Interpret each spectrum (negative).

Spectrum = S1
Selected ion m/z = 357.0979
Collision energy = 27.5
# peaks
357.0978 <100> "C19H17O7- (precursor)"
251.0713 <25> "C16H11O3-"
280.0740 <19>
119.0503 <17> "C8H7O-"
295.0974 <16>
134.0373 <15> "C8H6O2-•"
143.0502 <15> "C10H7O-"
123.0453 <12> "C7H7O2-"
159.0450 <10> "C10H7O2-"
252.0781 <10>
163.0400 <9> "C9H7O3-"
96.9932 <8> "C4HO3-"
93.0346 <8> "C6H5O-"
146.0378 <7> "C9H6O2-•"
253.0869 <7> "C16H13O3-"
279.0672 <7> "C17H11O4- (C2H6O3 lost)"
339.0873 <5>
91.0191 <5>
193.0503 <5> "C10H9O4-"
161.0607 <4> "C10H9O2-"
241.0868 <4> "C15H13O3-"
254.0939 <4>
-> Tentatively COc1cc(C2C(C(=O)O)C(c3ccc(O)cc3)C2C(=O)O)ccc1O or a related isomer (C19H18O7, [M-H]-). Estimated probability 0.51.
Ranked candidates for C19H18O7 [M-H]-: COc1cc(C2C(C(=O)O)C(c3ccc(O)cc3)C2C(=O)O)ccc1O (28%) | COc1cc(C2C(C(=O)O)C(C(=O)O)C2c2ccc(O)cc2)ccc1O (19%) | other (53%)

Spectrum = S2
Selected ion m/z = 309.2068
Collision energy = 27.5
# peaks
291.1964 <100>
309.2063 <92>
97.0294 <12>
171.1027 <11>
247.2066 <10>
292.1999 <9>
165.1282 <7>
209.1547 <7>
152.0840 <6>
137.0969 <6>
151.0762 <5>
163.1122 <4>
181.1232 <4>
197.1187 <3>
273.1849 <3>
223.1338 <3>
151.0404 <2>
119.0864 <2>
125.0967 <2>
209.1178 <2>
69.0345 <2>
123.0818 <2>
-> The ion is C18H29O4-.

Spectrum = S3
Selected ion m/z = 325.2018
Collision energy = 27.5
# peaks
307.1914 <100>
209.1182 <89> "C12H17O3-"
325.2016 <45> "C18H29O5- (precursor)"
171.1025 <20> "C9H15O3-"
197.1179 <20>
185.1183 <18> "C10H17O3-"
153.0919 <18> "C9H13O2-"
127.0766 <16> "C7H11O2-"
289.1810 <12> "C18H25O3- (2 H2O lost)"
308.1938 <11>
71.0139 <9> "C3H3O2-"
125.0972 <7> "C8H13O-"
238.1212 <6>
83.0502 <6> "C5H7O-"
139.0765 <5> "C8H11O2-"
256.1314 <5>
210.1212 <4>
135.0817 <4> "C9H11O-"
84.0218 <4>
99.0815 <4>
155.1079 <4>
178.0998 <4>
-> Ion C18H29O5-, likely [M-H]- of C18H30O5; structure open. Estimated probability 0.99.

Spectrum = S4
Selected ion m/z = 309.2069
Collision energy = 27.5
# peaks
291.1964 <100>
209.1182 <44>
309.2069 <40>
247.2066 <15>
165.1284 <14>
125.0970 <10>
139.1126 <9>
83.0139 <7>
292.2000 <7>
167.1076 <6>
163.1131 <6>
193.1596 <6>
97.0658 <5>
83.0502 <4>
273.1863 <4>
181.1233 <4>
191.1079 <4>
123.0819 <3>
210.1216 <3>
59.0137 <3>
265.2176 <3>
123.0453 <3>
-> The ion is C18H29O4-.

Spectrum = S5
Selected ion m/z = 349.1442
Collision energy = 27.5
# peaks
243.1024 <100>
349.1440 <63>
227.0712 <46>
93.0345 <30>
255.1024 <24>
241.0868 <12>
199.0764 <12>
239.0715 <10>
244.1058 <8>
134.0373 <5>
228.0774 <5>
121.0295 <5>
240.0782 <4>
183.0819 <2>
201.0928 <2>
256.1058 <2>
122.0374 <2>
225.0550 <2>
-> The ion is C22H21O4-.

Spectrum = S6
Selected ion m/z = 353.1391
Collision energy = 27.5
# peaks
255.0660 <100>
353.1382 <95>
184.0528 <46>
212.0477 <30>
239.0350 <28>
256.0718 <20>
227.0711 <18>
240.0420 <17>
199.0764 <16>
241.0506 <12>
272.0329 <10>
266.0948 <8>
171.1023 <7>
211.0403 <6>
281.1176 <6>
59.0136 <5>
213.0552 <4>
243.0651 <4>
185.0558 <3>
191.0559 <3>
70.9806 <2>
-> Small ions: 59.0136 C2H3O2-. Formula candidates: C13H25N2O7S- (67% of fragment height).

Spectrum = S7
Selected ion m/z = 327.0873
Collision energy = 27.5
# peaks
327.0872 <100> "C18H15O6- (precursor)"
93.0346 <36> "C6H5O-"
119.0502 <31> "C8H7O-"
143.0503 <29> "C10H7O-"
265.0868 <27>
163.0400 <12> "C9H7O3-"
211.0765 <9> "C14H11O2-"
309.0768 <8>
96.9931 <8> "C4HO3-"
131.0502 <8> "C9H7O-"
237.0919 <8>
133.0293 <7> "C8H5O2-"
145.0294 <6> "C9H5O2-"
235.0767 <5> "C16H11O2- (C2H4O4 lost)"
123.0455 <5> "C7H7O2-"
59.0138 <5> "C2H3O2-"
117.0343 <3> "C8H5O-"
266.0897 <3>
171.1028 <3>
171.0448 <3> "C11H7O2-"
130.0423 <3>
223.0758 <2>
-> Tentatively 2,4-bis(4-hydroxyphenyl)cyclobutane-1,3-dicarboxylic acid, O=C(O)C1C(c2ccc(O)cc2)C(C(=O)O)C1c1ccc(O)cc1 or a related isomer (C18H16O6, [M-H]-). Estimated probability 0.52.
Ranked candidates for C18H16O6 [M-H]-: 2,4-bis(4-hydroxyphenyl)cyclobutane-1,3-dicarboxylic acid, O=C(O)C1C(c2ccc(O)cc2)C(C(=O)O)C1c1ccc(O)cc1 (38%) | O=C(O)C1C(C(=O)O)C(c2ccc(O)cc2)C1c1ccc(O)cc1 (10%) | 2,4-bis(2-hydroxyphenyl)cyclobutane-1,3-dicarboxylic acid, O=C(O)C1C(c2ccccc2O)C(C(=O)O)C1c1ccccc1O (3%) | other (49%)

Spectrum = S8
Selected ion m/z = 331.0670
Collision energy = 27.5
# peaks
331.0670 <100> "C13H15O10- (precursor)"
151.0037 <61>
125.0245 <60> "C6H5O3-"
169.0143 <31> "C7H5O5-"
83.0139 <17> "C4H3O2-"
107.0138 <8>
175.0039 <7>
57.0345 <6> "C3H5O-"
168.0071 <6> "C7H4O5-•"
193.0139 <5> "C9H5O5-"
65.0032 <5> "C4HO-"
124.0165 <4>
71.0138 <3> "C3H3O2-"
85.0294 <3> "C4H5O2-"
81.0344 <3> "C5H5O-"
89.0242 <2>
152.0079 <2>
59.0136 <2>
167.0345 <2>
131.0142 <2>
205.0145 <2>
170.0175 <2>
-> Tentatively O=C(O)c1c(O)cc(OC2OC(CO)C(O)C(O)C2O)cc1O or a related isomer (C13H16O10, [M-H]-). Estimated probability 0.52.
Ranked candidates for C13H16O10 [M-H]-: O=C(O)c1c(O)cc(OC2OC(CO)C(O)C(O)C2O)cc1O (18%) | O=C(O)c1c(O)cc(O)cc1OC1OC(CO)C(O)C(O)C1O (5%) | other (77%)

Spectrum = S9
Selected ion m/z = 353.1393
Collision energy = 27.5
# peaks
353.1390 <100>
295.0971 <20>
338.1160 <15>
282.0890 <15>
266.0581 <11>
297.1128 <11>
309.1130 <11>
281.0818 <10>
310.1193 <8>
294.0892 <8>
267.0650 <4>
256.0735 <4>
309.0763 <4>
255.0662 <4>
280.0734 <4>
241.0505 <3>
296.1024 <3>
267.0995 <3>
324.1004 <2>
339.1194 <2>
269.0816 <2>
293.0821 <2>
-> Ion C21H21O5-, likely [M-H]- of C21H22O5; structure open.

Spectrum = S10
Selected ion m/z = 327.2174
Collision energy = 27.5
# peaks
327.2174 <100> "C18H31O5- (precursor)"
211.1338 <20> "C12H19O3-"
229.1444 <14> "C12H21O4- (C6H10O lost)"
171.1026 <13> "C9H15O3-"
85.0295 <6> "C4H5O2-"
97.0659 <4> "C6H9O-"
183.1388 <4> "C11H19O2-"
291.1967 <4> "C18H27O3- (2 H2O lost)"
221.1170 <3>
239.1283 <2>
127.1127 <2> "C8H15O-"
137.0970 <2> "C9H13O-"
209.1183 <2> "C12H17O3-"
125.0972 <2> "C8H13O-"
69.0344 <1> "C4H5O-"
309.2079 <1> "C18H29O4- (H2O lost)"
57.0343 <1> "C3H5O-"
95.0503 <1> "C6H7O-"
177.1278 <1>
185.1181 <1> "C10H17O3-"
167.1439 <1> "C11H19O-"
193.1233 <1> "C12H17O2-"
-> Probably FA 18:2;O3, C18H32O5, as [M-H]-. Estimated probability 0.72.

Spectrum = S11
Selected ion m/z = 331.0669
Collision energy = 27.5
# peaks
331.0668 <100> "C13H15O10- (precursor)"
151.0036 <66>
125.0244 <56> "C6H5O3-"
169.0141 <31> "C7H5O5-"
83.0138 <19> "C4H3O2-"
107.0139 <12>
175.0039 <9>
57.0344 <6> "C3H5O-"
168.0062 <6>
65.0032 <5> "C4HO-"
193.0144 <5> "C9H5O5-"
133.0504 <4> "C5H9O4-"
152.0069 <3>
81.0345 <3> "C5H5O-"
124.0164 <3>
150.0554 <2>
301.1515 <2>
313.1106 <2>
74.0245 <2>
59.0136 <2>
126.0276 <2>
87.0563 <2>
-> Tentatively O=C(O)c1c(O)cc(OC2OC(CO)C(O)C(O)C2O)cc1O or a related isomer (C13H16O10, [M-H]-). Estimated probability 0.52.
Ranked candidates for C13H16O10 [M-H]-: O=C(O)c1c(O)cc(OC2OC(CO)C(O)C(O)C2O)cc1O (18%) | O=C(O)c1c(O)cc(O)cc1OC1OC(CO)C(O)C(O)C1O (5%) | other (77%)

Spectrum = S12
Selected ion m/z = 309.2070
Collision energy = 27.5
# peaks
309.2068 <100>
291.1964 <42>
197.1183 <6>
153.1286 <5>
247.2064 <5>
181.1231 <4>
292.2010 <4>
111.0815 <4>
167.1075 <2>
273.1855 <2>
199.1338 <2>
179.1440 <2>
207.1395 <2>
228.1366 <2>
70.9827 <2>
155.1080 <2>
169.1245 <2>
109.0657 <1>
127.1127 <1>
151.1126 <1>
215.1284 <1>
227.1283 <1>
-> The ion is C18H29O4-.

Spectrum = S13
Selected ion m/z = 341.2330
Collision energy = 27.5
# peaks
341.2329 <100> "C19H33O5- (precursor)"
59.0138 <54> "C2H3O2-"
89.0244 <48> "C3H5O3-"
71.0138 <44> "C3H3O2-"
119.0502 <34> "C8H7O-"
151.0037 <30>
121.0294 <29> "C7H5O2-"
101.0244 <20> "C4H5O3-"
225.1495 <20> "C13H21O3-"
163.0399 <20> "C9H7O3-"
179.0560 <18>
119.0351 <18> "C4H7O4-"
171.1027 <16> "C9H15O3-"
193.1230 <15>
113.0242 <14> "C5H5O3-"
243.1600 <12> "C13H23O4- (C6H10O lost)"
97.0659 <11> "C6H9O-"
107.0140 <10>
175.0038 <8>
84.0212 <7>
161.0454 <6> "C6H9O5-"
143.0348 <5> "C6H7O4-"
-> A weak lead: FA 18:2;O3 methyl ester, C19H34O5, [M-H]-. Estimated probability 0.55.

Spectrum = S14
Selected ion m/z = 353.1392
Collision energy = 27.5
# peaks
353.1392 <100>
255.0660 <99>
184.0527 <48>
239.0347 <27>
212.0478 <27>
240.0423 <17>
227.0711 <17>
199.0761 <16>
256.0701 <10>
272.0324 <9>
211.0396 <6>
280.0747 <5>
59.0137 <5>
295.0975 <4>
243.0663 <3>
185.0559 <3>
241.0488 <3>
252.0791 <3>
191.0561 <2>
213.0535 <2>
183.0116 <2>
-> Ion C21H21O5-, likely [M-H]- of C21H22O5; structure open.

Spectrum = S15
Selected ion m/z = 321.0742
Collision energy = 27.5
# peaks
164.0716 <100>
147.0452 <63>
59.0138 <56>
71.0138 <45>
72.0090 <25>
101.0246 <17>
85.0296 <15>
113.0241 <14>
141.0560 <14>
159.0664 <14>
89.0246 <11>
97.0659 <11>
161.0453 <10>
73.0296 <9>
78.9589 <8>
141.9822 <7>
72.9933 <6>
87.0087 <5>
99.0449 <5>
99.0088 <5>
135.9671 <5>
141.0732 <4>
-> Small ions: 141.0560 C7H9O3-, 101.0246 C4H5O3-, 97.0659 C6H9O-, 89.0246 C3H5O3-, 87.0087 C3H3O3-, 85.0296 C4H5O2-, 73.0296 C3H5O2-, 72.9933 C2HO3-, 72.0090 C2H2NO2-, 71.0138 C3H3O2-, 59.0138 C2H3O2-.

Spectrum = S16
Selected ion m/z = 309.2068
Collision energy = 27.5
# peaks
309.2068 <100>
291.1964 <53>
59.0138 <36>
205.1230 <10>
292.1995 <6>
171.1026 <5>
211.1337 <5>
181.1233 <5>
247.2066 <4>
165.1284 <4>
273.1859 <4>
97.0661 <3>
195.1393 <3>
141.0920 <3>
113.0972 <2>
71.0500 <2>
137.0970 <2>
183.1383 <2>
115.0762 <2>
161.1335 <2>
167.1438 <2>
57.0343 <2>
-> The ion is C18H29O4-.

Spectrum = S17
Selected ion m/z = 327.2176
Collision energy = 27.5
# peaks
327.2175 <100> "C18H31O5- (precursor)"
239.1652 <56> "C14H23O3- (C4H8O2 lost)"
291.1968 <12> "C18H27O3- (2 H2O lost)"
197.1182 <11> "C11H17O3-"
87.0451 <7> "C4H7O2-"
57.0345 <6> "C3H5O-"
309.2067 <5>
195.1389 <5> "C12H19O2-"
59.0137 <4> "C2H3O2-"
221.1541 <4>
240.1686 <3>
111.0814 <3> "C7H11O-"
171.1026 <2>
181.1236 <2>
179.1445 <2>
199.1332 <2>
123.0454 <2>
211.1341 <1>
209.1173 <1>
-> A weak lead: FA 18:2;O3, C18H32O5, [M-H]-. Estimated probability 0.61.

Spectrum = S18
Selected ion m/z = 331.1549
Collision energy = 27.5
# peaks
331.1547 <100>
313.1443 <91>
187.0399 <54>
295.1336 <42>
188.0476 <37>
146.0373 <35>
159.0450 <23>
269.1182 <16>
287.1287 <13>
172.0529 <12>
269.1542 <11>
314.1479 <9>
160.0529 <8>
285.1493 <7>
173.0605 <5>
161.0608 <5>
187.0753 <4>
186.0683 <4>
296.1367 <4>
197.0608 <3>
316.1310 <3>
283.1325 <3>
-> The ion is C19H23O5-.

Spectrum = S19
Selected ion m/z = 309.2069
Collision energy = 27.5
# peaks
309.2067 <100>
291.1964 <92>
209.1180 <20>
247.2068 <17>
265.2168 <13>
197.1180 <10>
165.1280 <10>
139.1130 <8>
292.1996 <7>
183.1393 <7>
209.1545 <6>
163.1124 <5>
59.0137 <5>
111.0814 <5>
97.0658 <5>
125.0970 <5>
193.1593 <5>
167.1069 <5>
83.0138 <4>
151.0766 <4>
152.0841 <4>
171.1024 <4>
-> The ion is C18H29O4-.

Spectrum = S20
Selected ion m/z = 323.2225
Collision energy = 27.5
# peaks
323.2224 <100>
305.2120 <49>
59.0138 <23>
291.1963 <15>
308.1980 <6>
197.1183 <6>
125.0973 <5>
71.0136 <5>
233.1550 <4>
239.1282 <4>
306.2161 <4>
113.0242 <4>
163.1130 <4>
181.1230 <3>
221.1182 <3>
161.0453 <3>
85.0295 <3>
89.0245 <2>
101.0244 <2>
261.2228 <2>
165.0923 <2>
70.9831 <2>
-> Ion C19H31O4-, likely [M-H]- of C19H32O4; structure open.

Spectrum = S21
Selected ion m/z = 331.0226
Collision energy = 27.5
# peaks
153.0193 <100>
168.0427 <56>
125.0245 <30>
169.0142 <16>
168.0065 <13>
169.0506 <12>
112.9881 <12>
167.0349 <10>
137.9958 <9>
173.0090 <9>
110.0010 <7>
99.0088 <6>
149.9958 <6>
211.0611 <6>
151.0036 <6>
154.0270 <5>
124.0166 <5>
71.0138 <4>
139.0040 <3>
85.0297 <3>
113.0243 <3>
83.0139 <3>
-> Small ions: 125.0245 C6H5O3-, 99.0088 C4H3O3-.

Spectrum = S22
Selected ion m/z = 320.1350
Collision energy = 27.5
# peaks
140.0718 <100> "C7H10NO2-"
182.0822 <34> "C9H12NO3-"
200.0929 <9> "C9H14NO4-"
153.0432 <9>
154.0875 <8> "C8H12NO2-"
302.1244 <4>
222.0485 <4>
141.0757 <3>
167.0589 <2>
59.0139 <2>
71.0137 <2>
-> Tentative composition C13H22NO8-. Estimated probability 0.70.

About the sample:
Species named by the depositors: Bletilla striata
MS platform: Q Exactive
Title: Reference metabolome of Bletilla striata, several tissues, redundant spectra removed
